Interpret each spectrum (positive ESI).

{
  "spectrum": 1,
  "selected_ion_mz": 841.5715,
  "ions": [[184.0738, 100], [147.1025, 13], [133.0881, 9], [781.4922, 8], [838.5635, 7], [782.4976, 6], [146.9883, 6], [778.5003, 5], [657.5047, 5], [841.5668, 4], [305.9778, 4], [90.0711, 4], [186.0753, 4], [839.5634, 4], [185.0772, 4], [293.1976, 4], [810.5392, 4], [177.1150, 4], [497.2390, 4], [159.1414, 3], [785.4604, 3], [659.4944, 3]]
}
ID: Tentative composition C46H83NO10P+. The selected precursor is its M+1 isotope peak. (p = 0.65). RT = 9.5 min

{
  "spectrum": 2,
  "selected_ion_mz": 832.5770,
  "ions": [[184.0740, 100], [832.5842, 15, "precursor"], [649.5142, 13], [146.9835, 10, "C4H4O4P+"], [205.1469, 8], [773.4979, 7], [650.5185, 6], [207.9955, 5], [777.4800, 5], [772.4790, 5], [647.4865, 5], [830.5595, 5], [774.5175, 4], [117.0895, 4], [86.1046, 4], [161.1121, 4], [651.5112, 4], [187.1168, 3], [337.2184, 3], [158.0977, 3], [651.4459, 3], [249.1695, 3]]
}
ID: Likely formula C48H82NO8P ([M+H]+, ion C48H83NO8P+). Class: Glycerophospholipids. (p = 0.80). RT = 9.4 min

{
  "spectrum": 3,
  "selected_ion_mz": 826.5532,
  "ions": [[184.0732, 100], [133.0883, 16], [177.1132, 16], [86.1020, 14], [147.1023, 14, "C7H15O3+"], [146.9795, 13, "C3HNO6+•"], [103.0764, 10, "C5H11O2+"], [423.3176, 9], [185.0772, 9], [643.4967, 8], [191.1283, 8, "C9H19O4+"], [824.5479, 8], [131.1065, 8, "C7H15O2+"], [223.0933, 7], [767.5009, 6], [89.0676, 6], [129.0953, 6], [756.5609, 6], [235.1536, 6, "C11H23O5+"], [215.1685, 6], [99.1238, 6], [175.0953, 5]]
}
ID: Tentative composition C45H81NO10P+. (p = 0.60). RT = 9.5 min

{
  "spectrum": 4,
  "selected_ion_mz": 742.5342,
  "ions": [[184.0738, 100], [133.0903, 16], [164.0102, 12, "C4H7NO4P+"], [101.0653, 11], [177.1134, 8], [271.1468, 8], [138.9836, 6], [559.4874, 6], [578.3350, 6], [207.1440, 6], [97.1032, 5], [135.1246, 5], [604.5314, 5, "C38H70NO4+"], [93.0745, 5], [235.1294, 5], [253.1054, 5], [180.1093, 5], [185.0750, 5], [431.2680, 5], [683.4589, 5], [219.1577, 5, "C11H23O4+"], [681.4977, 5]]
}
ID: Likely formula C41H76NO8P ([M+H]+, ion C41H77NO8P+). (p = 0.80). RT = 9.3 min

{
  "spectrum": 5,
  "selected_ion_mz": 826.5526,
  "ions": [[184.0737, 100], [177.1120, 16], [205.1414, 13], [133.0885, 11], [203.1600, 11], [146.9855, 10, "C4H4O4P+"], [573.4744, 10, "C33H65O7+"], [147.1033, 9], [179.1185, 9], [227.1233, 9], [505.3298, 8, "C26H50O7P+"], [189.1470, 7], [191.1254, 7], [754.4681, 7, "C40H69NO10P+ loss of C5H12"], [161.1186, 7, "C8H17O3+"], [756.5440, 6], [129.0913, 6, "C7H13O2+"], [249.1496, 6, "C15H21O3+"], [113.0590, 6, "C6H9O2+"], [802.4733, 6], [241.1329, 6], [695.5407, 5, "C41H76O6P+"]]
}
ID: Tentative composition C45H81NO10P+. Class: Glycerophospholipids. (p = 0.61). RT = 9.2 min

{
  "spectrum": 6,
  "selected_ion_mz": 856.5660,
  "ions": [[184.0741, 100], [856.5680, 13], [185.0727, 6], [86.1018, 6], [797.4931, 4, "C43H74O11P+ loss of C3H9N"], [199.0956, 4], [798.4932, 4], [133.0914, 3], [147.1004, 3], [191.1341, 3], [178.1199, 3], [799.5107, 3], [854.5609, 3], [207.9993, 3], [305.9678, 3], [143.1086, 3], [673.4943, 3], [146.9860, 3], [203.1629, 3], [117.0596, 2], [221.1397, 2], [390.7428, 2]]
}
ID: Tentative composition C46H83NO11P+. (p = 0.64). RT = 9.4 min

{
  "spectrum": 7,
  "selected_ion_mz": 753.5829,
  "ions": [[184.0741, 100], [146.9844, 21, "C4H4O4P+"], [694.5129, 10, "C38H74NNaO6P+ loss of C3H9N"], [570.5149, 8], [571.4651, 7], [695.4669, 6], [695.5128, 5, "C37H73N2NaO6P+ loss of C4H10"], [363.2854, 4], [549.4784, 4], [573.4800, 4], [185.0784, 3], [191.1266, 3], [164.9936, 3], [177.1102, 3], [86.1032, 3], [133.0914, 3], [571.5165, 2], [697.4789, 2], [694.4491, 2]]
}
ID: Tentative composition C41H83N2NaO6P+. (p = 0.67). RT = 9.1 min

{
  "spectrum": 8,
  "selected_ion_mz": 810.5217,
  "ions": [[184.0745, 100], [627.4605, 23], [810.5289, 16, "precursor"], [751.4522, 15, "C41H68O10P+ loss of C3H9N"], [628.4609, 9], [629.4710, 6, "C39H66O4P+"], [753.4634, 6], [752.4569, 6], [146.9830, 6], [86.1017, 4], [185.0775, 4], [754.4670, 2], [627.5284, 2]]
}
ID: Likely formula C44H76NO10P ([M+H]+, ion C44H77NO10P+). Class: Glycerophospholipids. A better scan would help confirm this. (p = 0.74). RT = 9.1 min.
Ranked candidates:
PC(DiMe(9,3)/DiMe(9,3)), CCCc1oc(CCCCCCCCC(=O)OCC(COP(=O)(O)OCC[N+](C)(C)C)OC(=O)CCCCCCCCc2oc(CCC)c(C)c2C)c(C)c1C as [M]+, p=0.16
CCCCCCCCCCCCCCCC(=O)OCC(COP(=O)(O)OCC[N+](C)(C)C)OC(=O)CCCC=CCC1C=CC(=O)C1=CC1OC1CCCCC as [M+H]+, p=0.09
CCCCCC(=O)C=CC=CCCCCCCCC(=O)OC(COC(=O)CCCCCCCCc1oc(CCC)c(C)c1C)COP(=O)(O)OCC[N+](C)(C)C as [M+H]+, p=0.06
CCCCCC=CCC1C=CC(=O)C1=CC1OC1CCCC(=O)OC(COC(=O)CCCCCCCCCCCCCCC)COP(=O)(O)OCC[N+](C)(C)C as [M]+, p=0.06
CCCCCC(=O)C=CC=CCCCCCCCC(=O)OCC(COP(=O)(O)OCC[N+](C)(C)C)OC(=O)CCCCCCCCc1oc(CCC)c(C)c1C as [M+H]+, p=0.06
something else, p=0.57

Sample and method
Species: Mus musculus
Acquired on: maXis 4G
Sample metadata: extract: methanol-water (7:3); treatment: taurocholic acid gavage; material: blood
Data set: Bile acids gavage experiment
